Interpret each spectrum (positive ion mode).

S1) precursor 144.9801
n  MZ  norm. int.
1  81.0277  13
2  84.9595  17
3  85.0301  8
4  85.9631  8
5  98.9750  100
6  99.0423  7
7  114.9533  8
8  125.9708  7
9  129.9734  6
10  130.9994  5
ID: Likely inorganic or metal-containing ion. Eluted at 2.6 min.

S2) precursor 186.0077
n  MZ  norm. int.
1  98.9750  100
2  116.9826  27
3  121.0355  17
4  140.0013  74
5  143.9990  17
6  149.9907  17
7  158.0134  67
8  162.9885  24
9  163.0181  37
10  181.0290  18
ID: Reads as calcium adduct ion (CaC6H7N2ONa+). Eluted at 2.6 min.

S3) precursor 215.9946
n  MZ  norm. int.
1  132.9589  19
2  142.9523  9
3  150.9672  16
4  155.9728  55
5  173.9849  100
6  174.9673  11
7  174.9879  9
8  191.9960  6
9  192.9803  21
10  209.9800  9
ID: Likely inorganic or metal-containing ion. Eluted at 2.6 min.

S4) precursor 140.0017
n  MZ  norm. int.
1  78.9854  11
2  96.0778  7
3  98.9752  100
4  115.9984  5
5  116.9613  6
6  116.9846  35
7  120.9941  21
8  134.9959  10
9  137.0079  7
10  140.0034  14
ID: Likely inorganic or metal-containing ion. Eluted at 2.6 min.

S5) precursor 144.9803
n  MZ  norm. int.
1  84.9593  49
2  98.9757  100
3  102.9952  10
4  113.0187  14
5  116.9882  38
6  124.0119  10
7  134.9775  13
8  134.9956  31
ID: Likely inorganic or metal-containing ion. Eluted at 2.6 min.

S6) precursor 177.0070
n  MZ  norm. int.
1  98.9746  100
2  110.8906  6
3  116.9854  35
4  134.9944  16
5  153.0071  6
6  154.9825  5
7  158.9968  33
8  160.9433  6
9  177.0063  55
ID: Likely inorganic or metal-containing ion. Eluted at 2.6 min.

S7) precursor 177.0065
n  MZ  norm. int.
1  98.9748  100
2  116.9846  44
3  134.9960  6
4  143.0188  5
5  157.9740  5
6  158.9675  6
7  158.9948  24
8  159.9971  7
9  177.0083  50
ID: Likely inorganic or metal-containing ion. Eluted at 2.6 min.

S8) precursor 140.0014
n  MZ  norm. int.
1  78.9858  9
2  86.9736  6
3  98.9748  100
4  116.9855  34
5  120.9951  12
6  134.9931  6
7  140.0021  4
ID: Reads as calcium adduct ion (CaC4H6NO2+). Eluted at 2.7 min.

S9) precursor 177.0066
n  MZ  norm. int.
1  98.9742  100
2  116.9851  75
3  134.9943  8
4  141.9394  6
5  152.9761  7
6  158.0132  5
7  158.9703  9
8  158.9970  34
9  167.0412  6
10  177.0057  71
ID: Likely inorganic or metal-containing ion. Eluted at 2.7 min.

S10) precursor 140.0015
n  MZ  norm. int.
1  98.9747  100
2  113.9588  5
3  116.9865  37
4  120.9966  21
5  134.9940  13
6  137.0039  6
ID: Likely inorganic or metal-containing ion. Eluted at 2.7 min.

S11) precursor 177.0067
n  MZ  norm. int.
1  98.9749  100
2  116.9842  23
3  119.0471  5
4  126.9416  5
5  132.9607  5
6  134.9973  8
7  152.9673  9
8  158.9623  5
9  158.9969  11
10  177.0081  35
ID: Likely inorganic or metal-containing ion. Eluted at 2.7 min.

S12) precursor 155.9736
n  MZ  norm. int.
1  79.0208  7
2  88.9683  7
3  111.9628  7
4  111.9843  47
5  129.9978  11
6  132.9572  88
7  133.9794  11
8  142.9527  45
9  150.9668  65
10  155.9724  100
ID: Likely inorganic or metal-containing ion. Eluted at 2.7 min.

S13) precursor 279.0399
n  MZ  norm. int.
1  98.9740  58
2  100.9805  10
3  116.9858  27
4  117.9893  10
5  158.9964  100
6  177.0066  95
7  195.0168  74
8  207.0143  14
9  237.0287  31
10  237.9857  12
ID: Reads as calcium adduct ion (CaC11H13NO5+). Eluted at 2.8 min.

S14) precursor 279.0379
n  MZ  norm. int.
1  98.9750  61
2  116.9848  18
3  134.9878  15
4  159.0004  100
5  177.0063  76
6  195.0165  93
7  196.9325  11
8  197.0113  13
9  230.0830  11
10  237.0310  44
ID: Losses from the precursor: C6H10O5 to 116.9848, C6H12O6 to 98.9750. Eluted at 2.8 min.

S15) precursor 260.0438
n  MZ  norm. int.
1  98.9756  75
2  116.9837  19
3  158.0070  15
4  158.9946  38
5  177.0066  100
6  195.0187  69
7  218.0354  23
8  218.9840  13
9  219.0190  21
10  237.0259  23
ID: Reads as calcium adduct ion (CaC8H14NO6+). Eluted at 2.8 min.

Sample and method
Mass spectrometer: maXis
Preparation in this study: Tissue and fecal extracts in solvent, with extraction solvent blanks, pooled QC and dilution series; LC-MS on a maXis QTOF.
Run type: pooled QC
Data set: CalTech murine model autism study
Keywords: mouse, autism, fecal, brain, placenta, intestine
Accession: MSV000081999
